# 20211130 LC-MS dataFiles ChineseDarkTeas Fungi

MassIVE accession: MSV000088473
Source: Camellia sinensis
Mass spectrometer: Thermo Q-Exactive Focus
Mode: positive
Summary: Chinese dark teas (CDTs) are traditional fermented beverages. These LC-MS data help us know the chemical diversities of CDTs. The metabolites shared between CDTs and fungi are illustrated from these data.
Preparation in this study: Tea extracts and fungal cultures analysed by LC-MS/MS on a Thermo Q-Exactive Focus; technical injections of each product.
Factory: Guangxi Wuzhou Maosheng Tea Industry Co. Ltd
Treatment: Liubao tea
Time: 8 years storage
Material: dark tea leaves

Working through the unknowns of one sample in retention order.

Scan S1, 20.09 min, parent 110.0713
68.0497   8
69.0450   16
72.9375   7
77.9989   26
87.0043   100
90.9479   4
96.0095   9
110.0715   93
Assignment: Ion C5H8N3+, likely [M+H]+ of C5H7N3; structure open. Much of the strong signal is not assigned to this ion.

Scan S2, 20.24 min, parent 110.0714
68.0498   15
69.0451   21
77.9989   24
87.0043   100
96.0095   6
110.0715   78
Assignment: Ion C5H8N3+, likely [M+H]+ of C5H7N3; structure open. Much of the strong signal is not assigned to this ion.

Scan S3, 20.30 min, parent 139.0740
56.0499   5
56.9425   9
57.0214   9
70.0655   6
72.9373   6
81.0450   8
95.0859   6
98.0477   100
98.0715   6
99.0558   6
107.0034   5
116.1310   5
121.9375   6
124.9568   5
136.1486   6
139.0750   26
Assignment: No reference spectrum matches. Formula: undetermined. Low-mass fragments fit 99.0558 C4H7N2O+, 98.0715 C4H8N3+, 95.0859 C7H11+, 81.0450 C4H5N2+, 70.0655 C4H8N+.

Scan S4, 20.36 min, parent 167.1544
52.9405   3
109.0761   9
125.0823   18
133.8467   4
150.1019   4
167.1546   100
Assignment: Best ion formula, uncertain: C10H19N2+.

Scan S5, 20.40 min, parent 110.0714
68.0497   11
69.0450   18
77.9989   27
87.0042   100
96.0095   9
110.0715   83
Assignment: Ion C5H8N3+, likely [M+H]+ of C5H7N3; structure open. Much of the strong signal is not assigned to this ion.

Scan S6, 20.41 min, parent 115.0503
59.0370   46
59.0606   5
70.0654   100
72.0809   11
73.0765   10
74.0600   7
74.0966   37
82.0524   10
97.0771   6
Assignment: Best ion formula, uncertain: C4H7N2O2+.

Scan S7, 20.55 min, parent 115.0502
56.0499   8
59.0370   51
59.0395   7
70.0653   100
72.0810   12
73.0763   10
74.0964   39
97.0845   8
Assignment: Best ion formula, uncertain: C4H7N2O2+.

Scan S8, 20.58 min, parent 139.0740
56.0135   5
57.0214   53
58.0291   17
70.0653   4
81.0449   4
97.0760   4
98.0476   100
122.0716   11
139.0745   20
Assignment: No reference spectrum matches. Formula: undetermined. Low-mass fragments fit 122.0716 C6H8N3+.

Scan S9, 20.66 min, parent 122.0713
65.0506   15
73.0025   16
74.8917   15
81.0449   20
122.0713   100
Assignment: Composition C6H8N3+; not identified further.

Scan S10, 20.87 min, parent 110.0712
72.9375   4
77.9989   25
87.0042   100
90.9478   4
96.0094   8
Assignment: Composition C5H8N3+; not identified further. This scan alone may not settle the call. Much of the strong signal is not assigned to this ion.

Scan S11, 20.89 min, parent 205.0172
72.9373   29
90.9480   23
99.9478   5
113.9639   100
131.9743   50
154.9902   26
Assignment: Likely inorganic or metal-containing ion.

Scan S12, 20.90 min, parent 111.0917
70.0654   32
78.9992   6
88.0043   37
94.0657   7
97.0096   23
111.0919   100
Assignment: Composition C6H11N2+; not identified further.

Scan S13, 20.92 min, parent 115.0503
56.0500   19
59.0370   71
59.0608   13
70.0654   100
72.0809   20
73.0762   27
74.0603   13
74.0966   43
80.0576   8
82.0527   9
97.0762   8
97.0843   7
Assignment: Best ion formula, uncertain: C4H7N2O2+.

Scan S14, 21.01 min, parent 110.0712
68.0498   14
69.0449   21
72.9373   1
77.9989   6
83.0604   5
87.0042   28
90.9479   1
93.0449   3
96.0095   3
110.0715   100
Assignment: Composition C5H8N3+; not identified further.
Assigned peaks: 68.0498 = C4H6N+ (CH2N2 lost); 69.0449 = C3H5N2+ (C2H3N lost); 83.0604 = C4H7N2+ (HCN lost); 93.0449 = C5H5N2+ (NH3 lost); 110.0715 = C5H8N3+ (precursor)

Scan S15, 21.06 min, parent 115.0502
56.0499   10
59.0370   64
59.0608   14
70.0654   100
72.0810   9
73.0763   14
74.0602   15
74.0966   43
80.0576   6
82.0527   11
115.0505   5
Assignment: Best ion formula, uncertain: C4H7N2O2+.
